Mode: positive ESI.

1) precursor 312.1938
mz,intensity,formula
110.9719,10,
116.0755,6,
120.0886,19,
130.0735,6,
142.0557,10,
155.0098,8,C5H3N2O4+
166.1135,6,
169.1328,14,C9H17N2O+
180.0647,10,C9H10NO3+
183.1162,10,C14H15+
197.1207,9,
210.9210,9,
213.1220,100,C10H17N2O3+ loss of C5H9NO
214.0615,9,
214.1248,18,
215.1353,16,
224.0582,11,
226.0787,7,
235.1579,7,
246.9234,7,
252.0176,9,
256.1324,10,
258.9089,7,
259.9105,10,
276.9411,9,
277.0578,6,
280.0685,11,
303.0952,6,
Interpretation: Tentatively Val-pro-pro, CC(C)C(N)C(=O)N1CCCC1C(=O)N1CCCC1C(=O)O or a related isomer (C15H25N3O4, [M+H]+). A better scan would help confirm this. RT = 107 s.
Possible structures for C15H25N3O4 [M+H]+ (probability): Val-pro-pro, CC(C)C(N)C(=O)N1CCCC1C(=O)N1CCCC1C(=O)O (31%); CCCC(N)C(=O)N1CCCC1C(=O)N1CCCC1C(=O)O (in silico) (4%); something else (65%)

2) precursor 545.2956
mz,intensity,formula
70.0710,8,
74.0635,18,
84.0374,9,
119.0805,15,C4H11N2O2+
181.0928,10,C4H13N4O4+
195.0769,31,C9H11N2O3+
197.0762,8,
199.1096,12,
202.1193,23,C8H16N3O3+
203.0944,12,
212.1054,13,
213.0814,26,C4H13N4O6+
215.0567,8,
215.1397,100,C10H19N2O3+
226.1144,8,C5H16N5O5+
230.1145,88,C9H16N3O4+
231.0998,8,
252.1048,10,
272.1571,8,C7H22N5O6+
285.1414,9,
296.1188,11,
302.0865,9,C12H16NO8+
309.2116,9,C12H29N4O5+
312.9541,8,
316.1881,22,
331.1645,26,C13H23N4O6+
398.8315,9,
500.1881,8,
Interpretation: C23H41N6O9+; most likely C23H40N6O9 as [M+H]+. No structure assigned. A better scan would help confirm this. RT = 110 s.
Possible structures for C23H40N6O9 [M+H]+ (probability): CC(C)C(NC(=O)C1CCCN1C(=O)C(NC(=O)C(CCC(N)=O)NC(=O)C(N)C(C)O)C(C)O)C(=O)O (in silico) (19%); something else (81%)

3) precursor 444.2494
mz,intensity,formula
72.0803,8,C4H10N+
86.0984,8,
130.0455,15,
147.0759,37,C5H11N2O3+
173.0606,7,C11H9O2+
173.1311,26,C13H17+
175.1077,9,C7H15N2O3+
182.0557,7,C7H8N3O3+
186.1102,7,
197.1205,9,
198.0523,7,
199.1253,8,
203.0947,8,
208.1252,7,
213.0902,7,C14H13O2+
226.1168,9,
227.1105,8,C8H19O7+
228.1027,10,C14H14NO2+
230.1112,37,
231.1009,23,C14H15O3+
242.0893,7,C8H12N5O4+
244.1300,100,C10H18N3O4+
245.1224,28,C9H17N4O4+
251.0772,8,
257.1124,9,C11H17N2O5+
293.0776,9,
316.1042,7,
433.0120,8,
Interpretation: C19H34N5O7+; most likely C19H33N5O7 as [M+H]+. No structure assigned. A better scan would help confirm this. RT = 116 s.
Possible structures for C19H33N5O7 [M+H]+ (probability): CC(C)C(NC(=O)C(N)C(C)O)C(=O)N1CCCC1C(=O)NC(CCC(N)=O)C(=O)O (in silico) (6%); CCC(C)C(NC(=O)C(N)CO)C(=O)N1CCCC1C(=O)NC(CCC(N)=O)C(=O)O (in silico) (4%); something else (90%)

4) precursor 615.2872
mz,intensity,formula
84.0841,6,
129.0715,6,
136.0582,6,
140.0799,6,
150.0586,12,C5H12NO2S+
181.0998,9,
222.1321,9,
229.1526,13,C11H21N2O3+
230.1124,7,C9H16N3O4+
247.1106,100,
248.1111,10,
258.1082,8,
320.0722,6,
334.1126,7,
337.1371,6,
353.2180,6,
354.0811,7,
358.1325,19,
359.0520,6,C13H15N2O8S+
368.1561,9,
369.1686,15,
370.1734,9,
376.1481,6,
386.1602,15,
394.1985,7,
462.5615,7,
565.1972,6,
615.2913,20,
Interpretation: C26H43N6O9S+; most likely C26H42N6O9S as [M+H]+. No structure assigned. Class: Polypeptides. A better scan would help confirm this. RT = 119 s.
Possible structures for C26H42N6O9S [M+H]+ (probability): CSCCC(NC(=O)C1CCCN1C(=O)C(CCC(=O)O)NC(=O)C(CCCCN)NC(=O)C1CCC(=O)N1)C(=O)O (in silico) (19%); something else (81%)

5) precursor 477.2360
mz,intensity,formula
101.0778,6,
113.0699,10,C5H9N2O+
120.0816,6,C8H10N+
150.0535,16,
151.0643,48,
152.1033,7,C4H14N3O3+
157.0957,20,C7H13N2O2+
168.0637,8,
184.1246,6,
185.0982,7,
205.0565,6,
214.0534,17,C9H12NO3S+
217.1072,6,
218.0058,6,
221.1237,8,C7H17N4O4+
225.1597,5,C12H21N2O2+
229.1534,100,C11H21N2O3+
230.1573,13,
231.1619,8,
237.1200,16,C7H17N4O5+
239.1292,6,
249.0923,13,
312.1957,6,
327.8737,7,
371.7477,5,
378.1106,7,
406.7755,6,
432.8801,5,
Interpretation: C20H37N4O7S+; most likely C20H36N4O7S as [M+H]+. No structure assigned. A better scan would help confirm this. RT = 120 s.
Possible structures for C20H36N4O7S [M+H]+ (probability): CCC(C)C(NC(=O)C1CCCN1C(=O)C(CCS(C)=O)NC(=O)C(N)C(C)O)C(=O)O (in silico) (7%); CC(C)CC(NC(=O)C1CCCN1C(=O)C(CCS(C)=O)NC(=O)C(N)C(C)O)C(=O)O (in silico) (3%); something else (90%)

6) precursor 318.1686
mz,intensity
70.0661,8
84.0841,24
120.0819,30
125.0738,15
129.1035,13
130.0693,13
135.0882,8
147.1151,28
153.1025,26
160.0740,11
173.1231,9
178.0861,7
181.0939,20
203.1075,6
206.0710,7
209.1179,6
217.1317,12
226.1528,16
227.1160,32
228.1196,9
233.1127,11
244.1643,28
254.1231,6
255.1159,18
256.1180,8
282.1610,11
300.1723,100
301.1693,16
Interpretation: Tentative composition C18H24NO4+. A better scan would help confirm this. Some main peaks are unassigned, so the spectrum may be mixed. RT = 121 s

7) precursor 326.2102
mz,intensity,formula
67.0578,4,
70.0660,18,C4H8N+
86.0988,18,
98.0614,7,C5H8NO+
116.0741,13,
167.1505,3,
170.0638,3,
175.1214,3,
177.0583,4,
180.1077,6,
183.1474,8,C10H19N2O+
185.1640,23,C10H21N2O+
186.1628,3,
199.0857,4,
208.1013,5,
209.0923,3,
213.1227,100,C10H17N2O3+
214.1293,22,
218.0530,4,
218.1283,3,
220.0152,3,
226.1269,3,
229.1474,8,
239.1040,3,
245.0861,3,
251.0943,3,
259.0996,4,
262.1146,3,
Interpretation: Tentatively Ile-Pro-Pro, CCC(C)C(N)C(=O)N1CCCC1C(=O)N1CCCC1C(=O)O or a related isomer (C16H27N3O4, [M+H]+). RT = 121 s.
Possible structures for C16H27N3O4 [M+H]+ (probability): Ile-Pro-Pro, CCC(C)C(N)C(=O)N1CCCC1C(=O)N1CCCC1C(=O)O (32%); Leu-Pro-Pro, CC(C)CC(N)C(=O)N1CCCC1C(=O)N1CCCC1C(=O)O (26%); something else (42%)

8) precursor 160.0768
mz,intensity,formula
65.0482,3,
77.0437,3,
91.0540,11,C7H7+ loss of C3H3NO
92.0489,2,C6H6N+ loss of C4H4O
95.0476,3,C6H7O+ loss of C4H3N
101.0395,3,C8H5+ loss of C2H5NO
105.0418,4,
115.0577,7,
116.0511,3,C8H6N+ loss of C2H4O
117.0587,7,
119.0572,3,
121.1457,2,
130.0664,6,C9H8N+ loss of CH2O
131.0715,6,
132.0438,2,C8H6NO+ loss of C2H4
133.0491,2,
140.0498,3,
144.0685,3,
158.0643,2,
160.0761,100,precursor
Interpretation: C10H10NO+; most likely C10H9NO as [M+H]+. No structure assigned. RT = 122 s.
Possible structures for C10H9NO [M+H]+ (probability): Hydroxymethylquinoline, Cc1cc(O)c2ccccc2n1 (19%); 1-methyl-2-quinolinone, Cn1c(=O)ccc2ccccc21 (10%); 4-prop-2-enyl-1,2-benzoxazole, C=CCc1cccc2oncc12 (4%); something else (67%)

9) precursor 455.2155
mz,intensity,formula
70.0656,7,C4H8N+
116.0717,5,C5H10NO2+
129.0580,5,
167.1158,6,
169.1288,7,
181.0928,8,C4H13N4O4+
185.1640,8,C10H21N2O+
195.0808,11,C14H11O+
212.1138,5,C7H18NO6+
213.0773,9,
215.1396,100,C10H19N2O3+
216.1465,11,
217.1460,6,
227.0927,6,
237.0838,6,C6H13N4O6+
237.7850,5,
241.0814,9,C10H13N2O5+
243.0983,6,C10H15N2O5+
245.1095,15,
251.1181,6,
264.1411,5,
292.1436,8,C18H18N3O+
321.1795,5,
340.2106,6,C18H30NO5+
395.6808,5,
395.9978,6,
400.8453,5,
430.1263,5,
Interpretation: C20H31N4O8+; most likely C20H30N4O8 as [M+H]+. No structure assigned. A better scan would help confirm this. RT = 122 s.
Possible structures for C20H30N4O8 [M+H]+ (probability): CC(C)C(NC(=O)C1CCCN1C(=O)C(CCC(=O)O)NC(=O)C1CCC(=O)N1)C(=O)O (in silico) (13%); something else (87%)

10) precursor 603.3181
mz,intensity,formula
130.0511,6,C5H8NO3+
136.0772,5,C8H10NO+
147.0767,12,C5H11N2O3+
169.1357,11,
197.1252,17,C5H17N4O4+
199.0983,4,
213.1257,3,
227.1015,13,
233.1257,10,
244.1287,100,C10H18N3O4+
245.1328,9,
261.1183,4,
332.1439,3,
342.1817,4,
360.1922,8,
392.1762,2,
407.1888,12,
408.1953,2,
446.1089,3,
447.6989,2,
457.2374,5,
489.2359,4,
504.2515,3,
505.2523,3,
511.1616,2,
523.1257,3,
536.2791,2,
603.3123,6,precursor
Interpretation: Likely CC(C)C(N)C(=O)N1CCCC1C(=O)NC(Cc1ccc(O)cc1)C(=O)N1CCCC1C(=O)NC(CCC(N)=O)C(=O)O or a close isomer (C29H42N6O8, [M+H]+). Class: Polypeptides. RT = 124 s.
Possible structures for C29H42N6O8 [M+H]+ (probability): CC(C)C(N)C(=O)N1CCCC1C(=O)NC(Cc1ccc(O)cc1)C(=O)N1CCCC1C(=O)NC(CCC(N)=O)C(=O)O (76%); something else (24%)

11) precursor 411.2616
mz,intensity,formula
70.0656,26,C4H8N+
116.0717,7,C5H10NO2+
119.0502,8,C8H7O+
130.0882,6,
171.1504,11,C9H19N2O+
213.1249,100,
214.1209,18,
215.1311,19,
216.1089,7,
218.0247,7,
220.0813,6,
226.0789,10,
247.1210,7,
250.1594,8,C18H20N+
253.1493,6,C8H21N4O5+
265.1572,6,
266.1234,8,
269.1056,7,
285.0833,10,
299.0806,7,
303.0732,7,
308.0761,7,
317.6706,9,
325.1211,7,
340.6573,9,
368.1189,8,
377.0388,6,
391.1797,8,
Interpretation: Tentatively CC(C)C(N)C(=O)NC(C(=O)N1CCCC1C(=O)N1CCCC1C(=O)O)C(C)C or a related isomer (C20H34N4O5, [M+H]+). A better scan would help confirm this. RT = 126 s.
Possible structures for C20H34N4O5 [M+H]+ (probability): CC(C)C(N)C(=O)NC(C(=O)N1CCCC1C(=O)N1CCCC1C(=O)O)C(C)C (64%); CC(C)C(N)C(=O)N1CCCC1C(=O)OC(=O)C1CCCN1C(=O)C(N)C(C)C (6%); something else (30%)

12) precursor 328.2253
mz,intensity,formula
70.0669,21,C4H8N+
72.0783,11,
86.0948,13,C5H12N+
116.0719,22,C5H10NO2+
120.0760,7,C3H10N3O2+
130.1102,6,
135.0936,7,
141.1004,6,C7H13N2O+
165.0231,7,
181.0930,8,
183.1503,18,C10H19N2O+
199.1129,7,C14H15O+
208.1193,12,
209.1018,10,
213.1167,12,
214.1273,7,
215.1408,30,
216.1374,7,C14H18NO+
224.0806,8,
225.0931,6,
226.1479,7,
229.1532,100,C11H21N2O3+ loss of C5H9NO
230.1424,10,
249.1124,6,
250.9871,7,
276.1655,13,
293.0270,8,
322.1833,8,
Interpretation: Tentative composition C16H30N3O4+. RT = 128 s.
Possible structures for C16H29N3O4 [M+H]+ (probability): Diprotin B, CC(C)CC(NC(=O)C1CCCN1C(=O)C(N)C(C)C)C(=O)O (15%); CCC(C)C(NC(=O)C1CCCN1C(=O)C(N)C(C)C)C(=O)O (11%); Ile-Pro-Val, CCC(C)C(N)C(=O)N1CCCC1C(=O)NC(C(=O)O)C(C)C (6%); something else (68%)

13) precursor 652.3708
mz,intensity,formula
98.0594,8,C5H8NO+
101.0845,6,
155.1074,6,C9H15O2+
167.1109,7,
180.1092,11,
187.0687,7,
208.1045,18,C5H14N5O4+
217.1203,20,
244.1313,10,
255.0631,6,
276.1692,9,
279.0675,7,
292.1440,6,C18H18N3O+
314.1740,100,
315.1757,20,
322.1766,26,
339.1981,16,
347.1356,7,
372.1665,7,
374.1859,7,
408.0759,6,
422.1531,7,C19H24N3O8+
427.2471,12,
444.0927,7,
531.1759,7,
533.2640,8,C26H37N4O8+
547.2496,8,
634.3458,9,
Interpretation: C30H50N7O9+; most likely C30H49N7O9 as [M+H]+. No structure assigned. Class: Polypeptides. A better scan would help confirm this. RT = 130 s.
Possible structures for C30H49N7O9 [M+H]+ (probability): CC(C)CC(NC(=O)C1CCCN1C(=O)C(N)CCC(N)=O)C(=O)N1CCCC1C(=O)N1CCCC1C(=O)NC(C(=O)O)C(C)O (in silico) (11%); something else (89%)

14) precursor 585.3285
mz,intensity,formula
83.0586,20,C4H7N2+
86.1006,24,
118.0894,18,
183.1392,33,C11H19O2+
198.1212,21,
199.1086,22,C9H15N2O3+
211.1392,33,C6H19N4O4+
213.0870,22,
225.1215,18,
226.1152,100,C5H16N5O5+
227.1209,35,
229.1245,22,
230.1148,34,
241.0774,16,
244.1270,24,
258.1053,58,
308.1993,17,
327.1817,16,C17H27O6+
339.1880,22,
340.1581,18,
355.1552,42,C10H23N6O8+
357.1776,44,C15H25N4O6+
359.1713,22,
375.1852,25,
454.2295,22,
472.2350,87,C20H34N5O8+
473.2412,24,
474.2291,17,C23H32N5O6+
Interpretation: C26H45N6O9+; most likely C26H44N6O9 as [M+H]+. No structure assigned. A better scan would help confirm this. RT = 134 s.
Possible structures for C26H44N6O9 [M+H]+ (probability): CCC(C)C(N)C(=O)N1CCCC1C(=O)NC(CCC(N)=O)C(=O)NC(CCC(=O)O)C(=O)NC(C(=O)O)C(C)C (in silico) (6%); CC(C)CC(N)C(=O)N1CCCC1C(=O)NC(CCC(N)=O)C(=O)NC(CCC(=O)O)C(=O)NC(C(=O)O)C(C)C (in silico) (4%); something else (90%)

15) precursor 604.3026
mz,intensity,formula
116.0712,12,C5H10NO2+
136.0745,43,C8H10NO+
169.1327,44,C9H17N2O+
170.1385,12,
197.1311,42,C15H17+
205.1296,8,C7H17N4O3+
227.1028,51,C10H15N2O4+
228.1086,11,
229.1226,9,C15H17O2+
233.1270,49,
234.1248,16,C12H16N3O2+
244.1307,15,
245.1090,15,
261.1223,100,
262.1255,21,
298.1729,8,
326.1701,72,
327.1776,12,
342.1845,11,
360.1892,45,
361.1844,12,
394.1548,7,C13H24N5O9+
423.2139,13,
441.2317,27,
461.2340,25,C23H33N4O6+
489.2355,53,C24H33N4O7+
490.2354,11,C28H32N3O5+
604.3034,10,precursor
Interpretation: Likely beta-casochemotide-1, CC(C)C(NC(=O)C1CCCN1C(=O)C(N)Cc1ccc(O)cc1)C(=O)NC(CCC(=O)O)C(=O)N1CCCC1C(=O)O or a close isomer (C29H41N5O9, [M+H]+). Class: Polypeptides. RT = 135 s.
Possible structures for C29H41N5O9 [M+H]+ (probability): beta-casochemotide-1, CC(C)C(NC(=O)C1CCCN1C(=O)C(N)Cc1ccc(O)cc1)C(=O)NC(CCC(=O)O)C(=O)N1CCCC1C(=O)O (72%); something else (28%)

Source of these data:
Species: Pseudomonas aeruginosa
Instrument: microTOF LC
Preparation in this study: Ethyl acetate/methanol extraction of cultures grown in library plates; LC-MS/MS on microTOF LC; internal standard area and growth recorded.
Strain: PA14
Genotype: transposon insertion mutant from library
Extract: ethyl acetate/methanol
Data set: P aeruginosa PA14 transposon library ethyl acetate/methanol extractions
Tags: proteomics
MassIVE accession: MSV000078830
